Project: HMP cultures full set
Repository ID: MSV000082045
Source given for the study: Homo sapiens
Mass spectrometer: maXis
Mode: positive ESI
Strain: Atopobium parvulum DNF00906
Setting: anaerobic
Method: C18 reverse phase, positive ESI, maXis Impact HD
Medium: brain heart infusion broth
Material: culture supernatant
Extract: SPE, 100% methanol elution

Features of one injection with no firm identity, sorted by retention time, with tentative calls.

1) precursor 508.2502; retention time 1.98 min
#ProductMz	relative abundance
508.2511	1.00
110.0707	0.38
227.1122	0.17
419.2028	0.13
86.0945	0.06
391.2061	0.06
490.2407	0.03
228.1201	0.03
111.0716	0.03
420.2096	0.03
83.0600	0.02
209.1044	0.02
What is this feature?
Likely formula C22H33N7O7 ([M+H]+, ion C22H34N7O7+). Likely class: Polypeptides.
Candidates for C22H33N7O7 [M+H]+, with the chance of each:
  12% CC(C)CC(NC(=O)CNC(=O)C1CCC(=O)N1)C(=O)NC(Cc1cnc[nH]1)C(=O)NC(C)C(=O)O (in silico)
  7% CCC(C)C(NC(=O)CNC(=O)C1CCC(=O)N1)C(=O)NC(Cc1cnc[nH]1)C(=O)NC(C)C(=O)O (in silico)
  81% none of these
Peaks:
  508.2511 C22H34N7O7+ precursor
  490.2407 C22H32N7O6+
  419.2028 C19H27N6O5+
  391.2061 C18H27N6O4+
  110.0707 C5H8N3+
  83.0600 C4H7N2+

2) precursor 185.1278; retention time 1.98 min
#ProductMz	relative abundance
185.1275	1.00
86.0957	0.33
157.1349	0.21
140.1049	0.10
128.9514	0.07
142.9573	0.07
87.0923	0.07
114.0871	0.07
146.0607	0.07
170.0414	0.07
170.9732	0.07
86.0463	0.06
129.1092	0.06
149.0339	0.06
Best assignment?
Likely formula C9H16N2O2 ([M+H]+, ion C9H17N2O2+).

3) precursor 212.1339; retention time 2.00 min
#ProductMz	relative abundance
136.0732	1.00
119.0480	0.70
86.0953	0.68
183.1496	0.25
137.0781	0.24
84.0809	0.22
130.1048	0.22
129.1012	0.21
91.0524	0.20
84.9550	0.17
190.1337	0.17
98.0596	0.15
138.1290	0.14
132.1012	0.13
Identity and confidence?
By mass alone: 86.0953 C5H12N+. Possible markers: 86.0953 (leucine or isoleucine immonium).

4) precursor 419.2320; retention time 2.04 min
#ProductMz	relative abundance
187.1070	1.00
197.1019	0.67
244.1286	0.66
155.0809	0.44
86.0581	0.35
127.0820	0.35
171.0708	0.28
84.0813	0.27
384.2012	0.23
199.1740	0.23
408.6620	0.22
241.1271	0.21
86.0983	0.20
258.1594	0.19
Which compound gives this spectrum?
By mass alone: 84.0813 C5H10N+. Possible markers: 84.0813 (lysine or pipecolate immonium).

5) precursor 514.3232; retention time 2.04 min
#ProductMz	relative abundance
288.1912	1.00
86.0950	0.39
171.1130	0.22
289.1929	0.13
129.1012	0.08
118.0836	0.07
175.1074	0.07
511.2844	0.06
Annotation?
Tentative composition C24H44N5O7+. The call may need more than this one scan.
Peaks:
  288.1912 C13H26N3O4+
  175.1074 C7H15N2O3+
  171.1130 C8H15N2O2+
  129.1012 C6H13N2O+
  86.0950 C5H12N+

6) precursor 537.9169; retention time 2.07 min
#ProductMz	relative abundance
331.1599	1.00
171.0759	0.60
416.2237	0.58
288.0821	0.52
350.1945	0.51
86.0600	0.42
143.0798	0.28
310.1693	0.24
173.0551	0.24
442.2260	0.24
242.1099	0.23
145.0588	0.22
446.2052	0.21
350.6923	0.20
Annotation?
By mass alone: 86.0600 C4H8NO+.

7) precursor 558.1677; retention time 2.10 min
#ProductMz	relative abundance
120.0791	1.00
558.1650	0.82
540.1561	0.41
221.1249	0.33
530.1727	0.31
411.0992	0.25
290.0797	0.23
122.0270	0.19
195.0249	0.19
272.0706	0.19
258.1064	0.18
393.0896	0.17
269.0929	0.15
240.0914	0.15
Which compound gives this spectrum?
Likely formula C22H31N5O8S2 ([M+H]+, ion C22H32N5O8S2+).
Peaks:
  558.1650 C22H32N5O8S2+ precursor
  540.1561 C22H30N5O7S2+
  530.1727 C21H32N5O7S2+
  122.0270 C3H8NO2S+

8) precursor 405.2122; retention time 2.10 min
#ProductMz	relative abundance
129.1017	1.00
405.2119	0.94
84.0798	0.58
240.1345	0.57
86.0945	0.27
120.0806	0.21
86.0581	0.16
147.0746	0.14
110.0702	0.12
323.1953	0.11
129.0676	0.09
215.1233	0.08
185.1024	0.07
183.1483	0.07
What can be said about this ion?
Tentative composition C20H29N4O5+. This scan alone may not settle the call.
Peaks:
  405.2119 C20H29N4O5+ precursor
  323.1953 C17H27N2O4+
  240.1345 C11H18N3O3+
  185.1024 C7H13N4O2+
  183.1483 C10H19N2O+
  129.1017 C6H13N2O+
  110.0702 C5H8N3+
  84.0798 C5H10N+

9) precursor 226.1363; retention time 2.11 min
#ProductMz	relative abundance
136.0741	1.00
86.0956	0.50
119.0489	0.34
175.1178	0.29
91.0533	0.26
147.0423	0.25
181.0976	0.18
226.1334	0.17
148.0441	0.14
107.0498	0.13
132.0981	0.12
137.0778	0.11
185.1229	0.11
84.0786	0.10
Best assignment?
By mass alone: 86.0956 C5H12N+. Possible markers: 86.0956 (leucine or isoleucine immonium).

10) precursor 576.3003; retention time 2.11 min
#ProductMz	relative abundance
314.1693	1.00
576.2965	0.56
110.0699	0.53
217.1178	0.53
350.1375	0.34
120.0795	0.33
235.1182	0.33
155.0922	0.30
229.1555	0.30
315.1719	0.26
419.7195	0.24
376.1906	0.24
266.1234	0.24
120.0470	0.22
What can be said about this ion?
Tentative composition C28H42N5O8+. This scan alone may not settle the call.
Peaks:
  576.2965 C28H42N5O8+ precursor
  350.1375 C18H22O7+•
  314.1693 C14H24N3O5+
  229.1555 C11H21N2O3+
  217.1178 C9H17N2O4+
  155.0922 C6H11N4O+
  110.0699 C5H8N3+

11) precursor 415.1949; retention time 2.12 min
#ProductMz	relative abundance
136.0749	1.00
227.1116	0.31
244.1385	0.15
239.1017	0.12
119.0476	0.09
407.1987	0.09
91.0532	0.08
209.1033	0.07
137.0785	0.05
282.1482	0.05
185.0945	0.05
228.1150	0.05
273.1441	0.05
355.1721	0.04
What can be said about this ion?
Tentative composition C21H27N4O5+. This scan alone may not settle the call.
Peaks:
  282.1482 C18H20NO2+
  273.1441 C12H21N2O5+
  239.1017 C11H15N2O4+
  227.1116 C9H15N4O3+
  209.1033 C9H13N4O2+
  185.0945 C13H13O+
  136.0749 C8H10NO+
  91.0532 C7H7+

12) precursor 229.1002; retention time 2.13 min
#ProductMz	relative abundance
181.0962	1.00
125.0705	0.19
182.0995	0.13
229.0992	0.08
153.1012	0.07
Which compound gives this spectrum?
[M+H]+ of C10H16N2O2S; a weak lead is cyclo(methionylpropyl), CSCCC1NC(=O)C2CCCN2C1=O or something close to it.
Candidates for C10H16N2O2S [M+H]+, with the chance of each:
  60% cyclo(methionylpropyl), CSCCC1NC(=O)C2CCCN2C1=O
  40% none of these
Peaks:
  229.0992 C10H17N2O2S+ precursor
  181.0962 C9H13N2O2+
  153.1012 C8H13N2O+
  125.0705 C6H9N2O+

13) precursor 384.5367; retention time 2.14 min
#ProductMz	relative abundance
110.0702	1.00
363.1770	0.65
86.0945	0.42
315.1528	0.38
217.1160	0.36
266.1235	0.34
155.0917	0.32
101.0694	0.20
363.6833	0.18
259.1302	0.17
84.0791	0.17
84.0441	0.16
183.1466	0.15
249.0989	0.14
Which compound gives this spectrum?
By mass alone: 101.0694 C4H9N2O+, 84.0441 C4H6NO+. Possible markers: 84.0441 (glutamate or glutamine fragment).

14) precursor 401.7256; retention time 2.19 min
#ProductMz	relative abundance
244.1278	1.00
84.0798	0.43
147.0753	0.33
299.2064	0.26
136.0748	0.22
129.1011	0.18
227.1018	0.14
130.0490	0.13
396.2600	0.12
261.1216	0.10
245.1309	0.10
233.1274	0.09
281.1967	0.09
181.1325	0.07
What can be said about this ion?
By mass alone: 147.0753 C5H11N2O3+, 130.0490 C5H8NO3+, 84.0798 C5H10N+. Possible markers: 84.0798 (lysine or pipecolate immonium).

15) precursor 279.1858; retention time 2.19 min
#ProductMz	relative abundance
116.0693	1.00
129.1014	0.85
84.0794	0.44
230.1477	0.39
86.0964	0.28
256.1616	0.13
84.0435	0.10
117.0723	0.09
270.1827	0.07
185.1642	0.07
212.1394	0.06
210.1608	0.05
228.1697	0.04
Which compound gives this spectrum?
Tentative composition C19H23N2+. This scan alone may not settle the call. Much of the strong signal is not assigned to this ion.

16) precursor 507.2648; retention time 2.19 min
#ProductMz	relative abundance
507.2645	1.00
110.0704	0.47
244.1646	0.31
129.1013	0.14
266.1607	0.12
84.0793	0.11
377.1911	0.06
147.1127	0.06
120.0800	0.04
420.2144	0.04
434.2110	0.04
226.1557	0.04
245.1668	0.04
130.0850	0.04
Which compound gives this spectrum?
By mass alone: 84.0793 C5H10N+. Possible markers: 84.0793 (lysine or pipecolate immonium).

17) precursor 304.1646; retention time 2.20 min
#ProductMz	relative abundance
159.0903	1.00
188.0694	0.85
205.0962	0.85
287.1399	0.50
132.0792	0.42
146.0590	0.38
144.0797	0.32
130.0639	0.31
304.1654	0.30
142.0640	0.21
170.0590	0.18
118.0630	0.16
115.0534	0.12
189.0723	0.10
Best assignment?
[M+H]+ of C16H21N3O3; a weak lead is tryptophylvaline, CC(C)C(NC(=O)C(N)Cc1c[nH]c2ccccc12)C(=O)O or something close to it. Likely class: Carboxylic acids and derivatives.
Candidates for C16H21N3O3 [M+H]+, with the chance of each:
  56% tryptophylvaline, CC(C)C(NC(=O)C(N)Cc1c[nH]c2ccccc12)C(=O)O
  11% Val-trp, CC(C)C(N)C(=O)NC(Cc1c[nH]c2ccccc12)C(=O)O
  33% none of these
Peaks:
  304.1654 C16H22N3O3+ precursor
  287.1399 C16H19N2O3+
  205.0962 C11H13N2O2+
  188.0694 C11H10NO2+
  170.0590 C11H8NO+
  159.0903 C10H11N2+
  146.0590 C9H8NO+
  144.0797 C10H10N+
  142.0640 C10H8N+
  132.0792 C9H10N+
  130.0639 C9H8N+
  115.0534 C9H7+

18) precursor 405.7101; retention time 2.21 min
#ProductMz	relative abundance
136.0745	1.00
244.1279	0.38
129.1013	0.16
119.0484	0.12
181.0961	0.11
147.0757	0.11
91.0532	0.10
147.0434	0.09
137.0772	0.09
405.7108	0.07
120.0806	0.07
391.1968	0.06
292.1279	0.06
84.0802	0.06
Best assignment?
By mass alone: 147.0757 C5H11N2O3+, 84.0802 C5H10N+.

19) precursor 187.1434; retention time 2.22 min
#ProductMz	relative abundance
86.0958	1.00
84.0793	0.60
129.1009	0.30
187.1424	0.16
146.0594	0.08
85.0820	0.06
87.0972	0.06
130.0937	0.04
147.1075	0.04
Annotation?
Likely formula C9H18N2O2 ([M+H]+, ion C9H19N2O2+). Likely class: Carboxylic acids and derivatives.
Peaks:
  187.1424 C9H19N2O2+ precursor
  129.1009 C6H13N2O+
  86.0958 C5H12N+
  84.0793 C5H10N+

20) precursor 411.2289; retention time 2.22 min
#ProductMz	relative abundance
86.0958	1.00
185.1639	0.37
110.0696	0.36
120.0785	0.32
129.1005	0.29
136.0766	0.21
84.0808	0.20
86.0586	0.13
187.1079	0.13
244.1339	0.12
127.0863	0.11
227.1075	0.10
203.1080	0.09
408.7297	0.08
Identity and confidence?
By mass alone: 86.0958 C5H12N+, 86.0586 C4H8NO+, 84.0808 C5H10N+. Possible markers: 86.0958 (leucine or isoleucine immonium), 84.0808 (lysine or pipecolate immonium).

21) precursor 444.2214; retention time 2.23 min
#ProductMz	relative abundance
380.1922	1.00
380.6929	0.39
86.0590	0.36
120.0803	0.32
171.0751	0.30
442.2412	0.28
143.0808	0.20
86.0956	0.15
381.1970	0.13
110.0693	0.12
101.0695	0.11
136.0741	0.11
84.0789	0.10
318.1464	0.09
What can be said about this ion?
By mass alone: 101.0695 C4H9N2O+, 86.0956 C5H12N+, 86.0590 C4H8NO+.

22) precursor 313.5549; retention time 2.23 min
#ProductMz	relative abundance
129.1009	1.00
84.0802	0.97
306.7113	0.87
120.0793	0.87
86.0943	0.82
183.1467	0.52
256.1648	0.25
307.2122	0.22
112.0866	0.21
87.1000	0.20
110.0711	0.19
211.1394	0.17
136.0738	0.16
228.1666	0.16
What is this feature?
By mass alone: 84.0802 C5H10N+. Possible markers: 84.0802 (lysine or pipecolate immonium).

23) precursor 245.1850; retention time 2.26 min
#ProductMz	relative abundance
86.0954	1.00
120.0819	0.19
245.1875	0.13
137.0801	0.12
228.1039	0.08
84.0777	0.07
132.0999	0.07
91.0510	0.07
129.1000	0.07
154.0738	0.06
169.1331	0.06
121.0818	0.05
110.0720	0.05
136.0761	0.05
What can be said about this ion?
Likely formula C12H24N2O3 ([M+H]+, ion C12H25N2O3+). Likely class: Carboxylic acids and derivatives.
Candidates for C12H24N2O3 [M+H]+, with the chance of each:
  10% Leucylleucine, CC(C)CC(N)C(=O)NC(CC(C)C)C(=O)O
  5% H-Leu-Ile-OH, CCC(C)C(NC(=O)C(N)CC(C)C)C(=O)O
  85% none of these
Peaks:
  245.1875 C12H25N2O3+ precursor
  169.1331 C9H17N2O+
  91.0510 C2H7N2O2+
  86.0954 C5H12N+

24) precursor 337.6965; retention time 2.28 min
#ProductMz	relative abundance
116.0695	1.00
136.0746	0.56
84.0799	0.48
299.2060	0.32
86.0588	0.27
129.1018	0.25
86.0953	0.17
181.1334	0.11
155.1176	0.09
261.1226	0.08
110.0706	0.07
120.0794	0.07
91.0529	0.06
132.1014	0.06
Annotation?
By mass alone: 116.0695 C5H10NO2+, 86.0953 C5H12N+, 86.0588 C4H8NO+, 84.0799 C5H10N+. Possible markers: 86.0953 (leucine or isoleucine immonium), 84.0799 (lysine or pipecolate immonium).

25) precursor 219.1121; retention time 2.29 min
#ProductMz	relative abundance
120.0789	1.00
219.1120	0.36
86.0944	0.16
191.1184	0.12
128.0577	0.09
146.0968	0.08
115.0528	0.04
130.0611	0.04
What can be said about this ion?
Ion formula C12H15N2O2+; adduct and structure open. This scan alone may not settle the call. Much of the strong signal is not assigned to this ion.

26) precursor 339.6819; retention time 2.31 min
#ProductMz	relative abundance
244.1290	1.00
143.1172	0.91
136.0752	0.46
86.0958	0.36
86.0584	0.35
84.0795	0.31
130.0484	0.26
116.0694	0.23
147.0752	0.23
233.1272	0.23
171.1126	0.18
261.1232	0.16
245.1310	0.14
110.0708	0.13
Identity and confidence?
By mass alone: 116.0694 C5H10NO2+, 86.0958 C5H12N+, 84.0795 C5H10N+. Possible markers: 86.0958 (leucine or isoleucine immonium), 84.0795 (lysine or pipecolate immonium).

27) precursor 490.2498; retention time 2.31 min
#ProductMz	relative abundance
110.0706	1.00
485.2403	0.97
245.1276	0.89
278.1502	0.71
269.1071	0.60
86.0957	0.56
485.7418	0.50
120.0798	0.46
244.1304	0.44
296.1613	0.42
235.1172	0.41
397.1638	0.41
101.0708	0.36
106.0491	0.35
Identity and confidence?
By mass alone: 106.0491 C3H8NO3+, 101.0708 C4H9N2O+, 86.0957 C5H12N+. Possible markers: 86.0957 (leucine or isoleucine immonium).

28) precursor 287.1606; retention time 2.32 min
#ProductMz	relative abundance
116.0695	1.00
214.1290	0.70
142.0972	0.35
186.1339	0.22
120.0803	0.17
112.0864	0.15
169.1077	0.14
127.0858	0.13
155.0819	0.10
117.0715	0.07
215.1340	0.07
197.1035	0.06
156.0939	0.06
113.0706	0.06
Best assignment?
By mass alone: 116.0695 C5H10NO2+, 113.0706 C5H9N2O+. Formula candidates: C13H23N2O5+ 0.22.

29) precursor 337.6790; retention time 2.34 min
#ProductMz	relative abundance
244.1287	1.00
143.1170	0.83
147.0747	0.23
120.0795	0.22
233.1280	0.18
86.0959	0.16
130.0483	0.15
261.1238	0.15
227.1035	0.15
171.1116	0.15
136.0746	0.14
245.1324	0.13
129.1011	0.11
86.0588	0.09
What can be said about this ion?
By mass alone: 86.0959 C5H12N+, 86.0588 C4H8NO+. Possible markers: 86.0959 (leucine or isoleucine immonium).
